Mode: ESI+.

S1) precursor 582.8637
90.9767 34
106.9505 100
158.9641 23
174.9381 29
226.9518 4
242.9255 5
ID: Likely inorganic or metal-containing ion. Confidence 0.80. Eluted at 12.3 min.

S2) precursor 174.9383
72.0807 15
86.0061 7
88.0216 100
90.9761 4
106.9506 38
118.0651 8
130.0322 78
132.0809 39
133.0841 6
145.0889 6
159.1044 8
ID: Unknown. Eluted at 12.2 min.

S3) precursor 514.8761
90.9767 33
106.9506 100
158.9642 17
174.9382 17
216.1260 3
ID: Likely inorganic or metal-containing ion. Confidence 0.80. Eluted at 12.2 min.

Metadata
Organism: Mus musculus
Preparation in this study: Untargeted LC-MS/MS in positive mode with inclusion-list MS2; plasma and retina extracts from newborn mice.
Method: positive mode LC-MS/MS
Project: MetaboLights MTBLS856 - GNPS Serine and 1-carbon metabolism are required for HIF-mediated protection against retinopathy of prematurity.
